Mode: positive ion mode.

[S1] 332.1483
m=327.964 i=3
m=327.102 i=3
m=304.188 i=3
m=296.185 i=3
m=285.166 i=3
m=259.096 i=3
m=256.892 i=5
m=255.029 i=3
m=253.104 i=3
m=239.080 i=2
m=229.074 i=3
m=212.103 i=3
m=197.047 i=3
m=192.051 i=4
m=188.109 i=3
m=186.094 i=4
m=183.936 i=3
m=177.007 i=2
m=167.086 i=3
m=167.032 i=4
m=159.047 i=3
m=157.064 i=3
m=155.079 i=3
m=154.930 i=4
m=154.910 i=3
m=150.063 i=13
m=149.086 i=6
m=149.060 i=100 C9H9O2+ (C9H13NO3 lost)
m=147.044 i=3
m=143.089 i=3
m=112.988 i=3
m=106.035 i=3
m=105.034 i=61
m=104.956 i=4
m=103.036 i=3
m=91.053 i=4 C7H7+
What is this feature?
[M+NH4]+ of C18H18O5, probably Diethylene glycol dibenzoate, O=C(OCCOCCOC(=O)c1ccccc1)c1ccccc1. This scan alone may not settle the call. Confidence 0.85. Retention 3.3 min.
Chance of each structure for C18H18O5 [M+NH4]+: Diethylene glycol dibenzoate, O=C(OCCOCCOC(=O)c1ccccc1)c1ccccc1 (0.85); other (0.15)

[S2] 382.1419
m=333.088 i=17 C16H17N2O4S+ (CH7NO lost)
m=285.123 i=20 C16H17N2O3+ (CH7NO2S lost)
m=259.066 i=45 C14H13NO2S+•
m=247.075 i=18 C9H15N2O4S+ (C8H9NO lost)
m=244.077 i=26 C11H16O4S+•
m=242.059 i=31 C9H12N3O3S+ (C8H12O2 lost)
m=233.097 i=21 C12H15N3S+•
m=231.093 i=20
m=225.100 i=28 C11H15NO4+•
m=219.078 i=29
m=217.100 i=18 C9H17N2O2S+ (C8H7NO3 lost)
m=217.063 i=32
m=214.063 i=22 C8H12N3O2S+ (C9H12O3 lost)
m=213.065 i=32 C12H9N2O2+ (C5H15NO3S lost)
m=201.064 i=31 C11H9N2O2+ (C6H15NO3S lost)
m=200.036 i=32
m=187.056 i=37
m=186.052 i=26 C8H10O5+•
m=185.070 i=27 C11H9N2O+ (C6H15NO4S lost)
m=178.085 i=81 C10H12NO2+
m=173.071 i=66 C10H9N2O+
m=160.043 i=62 C6H10NO2S+
m=158.057 i=15
m=157.075 i=30 C10H9N2+
m=154.031 i=17 C7H8NOS+
m=146.057 i=31
m=145.078 i=30
m=130.063 i=18
m=128.050 i=20 C9H6N+
m=127.053 i=32 C10H7+
m=126.036 i=18 C6H8NS+
m=118.064 i=36
m=116.033 i=15
m=114.038 i=53
m=106.065 i=100 C7H8N+
m=91.054 i=37 C7H7+
What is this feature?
Ion formula probably C17H24N3O5S+. This scan alone may not settle the call. Confidence 0.74. Retention 3.5 min.

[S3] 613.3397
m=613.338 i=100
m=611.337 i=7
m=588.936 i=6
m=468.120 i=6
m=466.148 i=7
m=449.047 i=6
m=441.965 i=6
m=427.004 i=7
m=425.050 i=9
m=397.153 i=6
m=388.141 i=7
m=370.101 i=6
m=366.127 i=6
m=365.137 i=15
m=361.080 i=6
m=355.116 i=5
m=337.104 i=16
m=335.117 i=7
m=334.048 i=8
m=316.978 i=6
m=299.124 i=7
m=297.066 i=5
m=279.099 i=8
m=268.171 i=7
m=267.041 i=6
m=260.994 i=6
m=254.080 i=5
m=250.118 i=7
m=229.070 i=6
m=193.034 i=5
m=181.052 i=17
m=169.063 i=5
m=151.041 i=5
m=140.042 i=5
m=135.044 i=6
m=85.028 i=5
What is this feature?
Ion formula probably C26H54NaO14+. This ion alone may not settle the call. Retention 3.5 min.

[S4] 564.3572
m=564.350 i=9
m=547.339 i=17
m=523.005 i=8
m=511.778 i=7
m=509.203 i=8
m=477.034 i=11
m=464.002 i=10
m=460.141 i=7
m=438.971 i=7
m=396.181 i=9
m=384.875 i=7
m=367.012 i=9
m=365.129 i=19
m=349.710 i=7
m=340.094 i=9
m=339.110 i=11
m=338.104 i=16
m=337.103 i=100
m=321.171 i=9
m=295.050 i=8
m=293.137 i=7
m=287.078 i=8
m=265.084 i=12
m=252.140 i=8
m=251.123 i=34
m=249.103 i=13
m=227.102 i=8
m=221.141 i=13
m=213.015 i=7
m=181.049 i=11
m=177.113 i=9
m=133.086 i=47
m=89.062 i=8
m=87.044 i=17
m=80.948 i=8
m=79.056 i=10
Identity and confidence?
Ion formula probably C24H54NO13+. Some main peaks are unassigned, so the spectrum may be mixed. Retention 3.5 min.

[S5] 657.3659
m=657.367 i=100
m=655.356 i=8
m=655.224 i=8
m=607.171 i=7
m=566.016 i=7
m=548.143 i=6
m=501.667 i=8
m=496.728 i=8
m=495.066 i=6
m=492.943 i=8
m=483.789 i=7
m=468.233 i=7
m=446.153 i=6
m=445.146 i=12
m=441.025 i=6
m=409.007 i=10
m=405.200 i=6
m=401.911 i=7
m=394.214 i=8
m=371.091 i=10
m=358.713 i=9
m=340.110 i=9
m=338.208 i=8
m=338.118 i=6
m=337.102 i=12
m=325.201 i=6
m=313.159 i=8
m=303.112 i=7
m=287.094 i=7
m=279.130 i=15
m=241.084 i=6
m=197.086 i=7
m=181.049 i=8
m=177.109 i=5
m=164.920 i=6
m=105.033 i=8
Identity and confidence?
Ion formula probably C28H58NaO15+. This ion alone may not settle the call. Retention 3.6 min.

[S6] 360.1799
m=342.101 i=8
m=277.046 i=8
m=264.095 i=8
m=259.077 i=6
m=251.080 i=6
m=248.134 i=6
m=238.059 i=6
m=237.093 i=8
m=227.115 i=6
m=213.033 i=8
m=205.984 i=6
m=203.075 i=8
m=193.066 i=7
m=193.038 i=7
m=191.067 i=7
m=185.050 i=5
m=181.049 i=34 C9H9O4+ (C11H17NO lost)
m=167.067 i=8
m=163.076 i=18
m=159.117 i=7 C12H15+
m=155.109 i=8
m=152.051 i=6
m=150.020 i=5
m=143.049 i=7 C10H7O+
m=134.060 i=6 C8H8NO+
m=130.161 i=7
m=121.029 i=7
m=117.035 i=6
m=110.033 i=6
m=107.041 i=6
m=106.033 i=10
m=105.058 i=7
m=105.033 i=100 C7H5O+
m=98.035 i=5
m=95.050 i=12 C6H7O+
m=91.051 i=8
What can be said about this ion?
Ion formula probably C20H26NO5+. Confidence 0.81. Retention 3.6 min.

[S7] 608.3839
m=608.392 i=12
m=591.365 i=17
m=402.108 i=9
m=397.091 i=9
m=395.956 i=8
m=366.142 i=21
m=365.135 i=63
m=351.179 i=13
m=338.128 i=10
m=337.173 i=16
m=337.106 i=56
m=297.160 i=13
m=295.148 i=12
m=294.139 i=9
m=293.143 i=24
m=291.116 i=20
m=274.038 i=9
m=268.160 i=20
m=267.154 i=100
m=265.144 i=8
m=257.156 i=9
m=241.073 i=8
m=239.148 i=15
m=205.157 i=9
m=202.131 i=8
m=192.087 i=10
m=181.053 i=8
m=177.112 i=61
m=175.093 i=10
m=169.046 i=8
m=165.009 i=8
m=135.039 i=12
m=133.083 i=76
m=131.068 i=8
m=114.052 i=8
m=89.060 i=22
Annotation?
Ion formula probably C26H58NO14+. This scan alone may not settle the call. Some main peaks are unassigned, so the spectrum may be mixed. Retention 3.6 min.

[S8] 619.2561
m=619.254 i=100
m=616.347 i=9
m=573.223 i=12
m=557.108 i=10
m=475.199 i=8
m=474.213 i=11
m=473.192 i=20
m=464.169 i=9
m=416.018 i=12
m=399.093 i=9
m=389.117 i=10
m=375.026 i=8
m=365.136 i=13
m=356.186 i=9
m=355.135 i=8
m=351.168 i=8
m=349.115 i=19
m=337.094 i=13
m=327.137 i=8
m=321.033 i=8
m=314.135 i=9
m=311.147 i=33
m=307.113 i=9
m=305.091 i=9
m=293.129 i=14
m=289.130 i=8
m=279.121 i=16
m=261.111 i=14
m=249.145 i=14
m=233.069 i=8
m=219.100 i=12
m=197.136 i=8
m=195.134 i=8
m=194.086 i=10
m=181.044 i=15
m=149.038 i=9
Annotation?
Ion formula probably C26H44NaO15+. This scan alone may not settle the call. Retention 3.6 min.

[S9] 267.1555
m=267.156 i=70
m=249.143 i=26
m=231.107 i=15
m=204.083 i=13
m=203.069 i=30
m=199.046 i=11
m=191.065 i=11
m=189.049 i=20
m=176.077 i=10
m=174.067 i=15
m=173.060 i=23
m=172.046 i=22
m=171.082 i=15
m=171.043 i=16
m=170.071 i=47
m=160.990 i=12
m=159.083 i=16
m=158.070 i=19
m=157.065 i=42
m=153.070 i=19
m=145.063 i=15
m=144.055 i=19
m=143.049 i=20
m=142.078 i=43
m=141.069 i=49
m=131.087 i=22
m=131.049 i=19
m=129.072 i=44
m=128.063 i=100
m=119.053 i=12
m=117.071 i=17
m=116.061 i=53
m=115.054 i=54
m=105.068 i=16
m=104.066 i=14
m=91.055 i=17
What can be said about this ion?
C13H24NaO4+; most likely C13H24O4 as [M+Na]+. No structure assigned. Retention 3.6 min.

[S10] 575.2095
m=575.210 i=100 C27H36NaO12+ precursor
m=537.152 i=3
m=495.160 i=5
m=459.278 i=4
m=443.828 i=2
m=443.112 i=4
m=437.061 i=3
m=428.171 i=2
m=414.016 i=3
m=380.129 i=3
m=374.108 i=2
m=365.133 i=14 C20H22NaO5+
m=338.100 i=4 C16H18O8+•
m=337.104 i=10 C18H18NaO5+
m=329.121 i=4
m=327.094 i=2
m=307.114 i=2 C14H20NaO6+
m=297.113 i=3 C18H17O4+
m=291.115 i=4
m=287.051 i=12 C13H12NaO6+
m=277.070 i=3 C14H13O6+
m=274.832 i=2
m=267.155 i=5 C13H24NaO4+
m=263.132 i=2
m=261.107 i=6
m=252.121 i=3
m=250.110 i=5
m=249.112 i=15 C14H17O4+
m=237.095 i=2
m=233.076 i=3
m=181.052 i=2
m=179.068 i=3 C8H12NaO3+
m=161.038 i=2
m=151.124 i=3
m=127.114 i=2
m=101.065 i=2
Identity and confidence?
Ion formula probably C27H36NaO12+. This scan alone may not settle the call. Confidence 0.79. Retention 3.6 min.

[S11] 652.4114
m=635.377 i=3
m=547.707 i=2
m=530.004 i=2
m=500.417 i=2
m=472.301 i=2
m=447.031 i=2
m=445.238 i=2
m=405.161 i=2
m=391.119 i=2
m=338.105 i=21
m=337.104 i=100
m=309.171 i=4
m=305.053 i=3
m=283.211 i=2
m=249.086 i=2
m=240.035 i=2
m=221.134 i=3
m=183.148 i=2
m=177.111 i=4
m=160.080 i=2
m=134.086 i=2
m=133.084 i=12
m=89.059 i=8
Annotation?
Composition C28H62NO15+; not identified further. This scan alone may not settle the call. Retention 3.7 min.

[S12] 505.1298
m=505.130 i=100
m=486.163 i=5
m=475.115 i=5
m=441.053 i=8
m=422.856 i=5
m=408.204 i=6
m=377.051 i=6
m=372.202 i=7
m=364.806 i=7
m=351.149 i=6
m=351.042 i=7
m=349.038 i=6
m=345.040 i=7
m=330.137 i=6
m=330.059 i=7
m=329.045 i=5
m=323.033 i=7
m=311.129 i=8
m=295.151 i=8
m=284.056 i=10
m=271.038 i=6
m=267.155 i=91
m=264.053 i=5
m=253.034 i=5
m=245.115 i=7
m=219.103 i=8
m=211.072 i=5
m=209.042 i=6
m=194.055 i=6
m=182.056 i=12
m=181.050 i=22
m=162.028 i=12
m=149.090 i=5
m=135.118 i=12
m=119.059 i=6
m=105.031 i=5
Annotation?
Ion formula probably C22H26NaO12+. This scan alone may not settle the call. Retention 3.7 min.

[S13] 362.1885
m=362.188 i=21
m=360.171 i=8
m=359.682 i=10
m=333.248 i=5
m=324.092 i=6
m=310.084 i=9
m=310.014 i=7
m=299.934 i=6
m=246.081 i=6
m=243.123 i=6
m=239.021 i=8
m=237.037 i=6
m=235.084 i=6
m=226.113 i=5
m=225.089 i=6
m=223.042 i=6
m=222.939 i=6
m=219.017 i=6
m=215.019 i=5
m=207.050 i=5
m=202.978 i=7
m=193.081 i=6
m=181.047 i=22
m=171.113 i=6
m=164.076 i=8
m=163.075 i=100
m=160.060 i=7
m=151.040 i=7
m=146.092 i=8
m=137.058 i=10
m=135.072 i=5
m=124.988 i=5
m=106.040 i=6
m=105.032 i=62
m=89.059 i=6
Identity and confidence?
By mass alone: 106.040 C5H4N3+, 89.059 C4H9O2+. Formula: undetermined. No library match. Retention 3.7 min.

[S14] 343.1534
m=341.196 i=9
m=321.056 i=10
m=312.129 i=7
m=311.168 i=9
m=291.026 i=8
m=285.060 i=9
m=275.165 i=7
m=253.067 i=8
m=241.105 i=9 C12H17O5+ (C8H6 lost)
m=237.025 i=8
m=228.103 i=9
m=216.091 i=9
m=215.023 i=21
m=204.893 i=11
m=201.082 i=7
m=197.013 i=11
m=196.092 i=9
m=181.049 i=54 C9H9O4+ (C11H14O lost)
m=173.047 i=16
m=166.995 i=8
m=163.074 i=29 C10H11O2+ (C10H12O3 lost)
m=151.077 i=8
m=146.021 i=7
m=143.020 i=9
m=141.092 i=9
m=137.057 i=18
m=137.038 i=9
m=135.050 i=14
m=134.079 i=7
m=131.084 i=7
m=129.063 i=9
m=119.087 i=9
m=106.036 i=24
m=105.033 i=100 C7H5O+
m=83.084 i=11
m=77.040 i=9
What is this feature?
C20H23O5+; most likely C20H22O5 as [M+H]+. No structure assigned. Confidence 0.80. Retention 3.8 min.
Chance of each structure for C20H22O5 [M+H]+: 3-(3-benzoyloxypropoxy)propyl benzoate, O=C(OCCCOCCCOC(=O)c1ccccc1)c1ccccc1 (0.15); Di(propylene glycol) dibenzoate, CC(COCC(C)OC(=O)c1ccccc1)OC(=O)c1ccccc1 (0.13); 2-(2-benzoyloxypropoxy)propyl benzoate, CC(COC(=O)c1ccccc1)OCC(C)OC(=O)c1ccccc1 (0.07); other (0.65)

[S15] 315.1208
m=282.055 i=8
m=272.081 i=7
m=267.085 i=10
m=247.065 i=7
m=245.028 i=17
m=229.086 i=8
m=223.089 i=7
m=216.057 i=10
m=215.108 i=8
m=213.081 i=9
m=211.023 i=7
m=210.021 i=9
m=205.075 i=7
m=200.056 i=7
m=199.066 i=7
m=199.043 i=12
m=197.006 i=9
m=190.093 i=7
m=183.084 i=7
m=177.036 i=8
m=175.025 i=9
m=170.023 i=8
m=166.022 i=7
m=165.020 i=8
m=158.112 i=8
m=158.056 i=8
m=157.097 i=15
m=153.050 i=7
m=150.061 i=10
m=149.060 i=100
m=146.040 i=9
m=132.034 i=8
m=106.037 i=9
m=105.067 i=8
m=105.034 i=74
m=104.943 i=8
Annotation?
Ion formula probably C18H19O5+. Retention 3.8 min.

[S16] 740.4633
m=740.454 i=9 C32H70NO17+ precursor
m=724.446 i=8
m=578.257 i=9
m=546.981 i=9
m=541.080 i=9
m=526.472 i=12
m=525.313 i=14
m=501.306 i=8
m=489.998 i=10
m=459.281 i=11 C20H43O11+
m=440.333 i=10
m=431.284 i=10
m=425.237 i=31
m=423.290 i=12
m=395.299 i=10 C20H43O7+
m=365.187 i=9
m=361.202 i=9
m=337.096 i=15 C9H21O13+
m=327.205 i=13 C17H29NO5+•
m=312.151 i=20 C23H20O+•
m=311.228 i=17
m=310.206 i=30
m=221.138 i=12 C10H21O5+
m=212.149 i=11
m=211.146 i=35
m=185.163 i=9
m=183.151 i=14
m=177.112 i=63 C8H17O4+
m=175.092 i=9
m=143.065 i=9
m=133.085 i=100 C6H13O3+
m=131.067 i=9
m=126.989 i=9
m=105.071 i=9
m=105.034 i=8 C7H5O+
m=89.061 i=9
Which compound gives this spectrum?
[M+NH4]+ of C32H66O17, probably HO-PEG16-OH, OCCOCCOCCOCCOCCOCCOCCOCCOCCOCCOCCOCCOCCOCCOCCOCCO. This scan alone may not settle the call. Confidence 0.78. Retention 3.8 min.
Chance of each structure for C32H66O17 [M+NH4]+: HO-PEG16-OH, OCCOCCOCCOCCOCCOCCOCCOCCOCCOCCOCCOCCOCCOCCOCCOCCO (0.78); other (0.22)

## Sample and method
Organism: Homo sapiens
Acquired on: maXis
Study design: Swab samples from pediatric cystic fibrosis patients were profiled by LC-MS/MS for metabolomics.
Method: maXis LC-MS/MS
Clinical group: pediatric cystic fibrosis
Title: Pediatric CF samples
MassIVE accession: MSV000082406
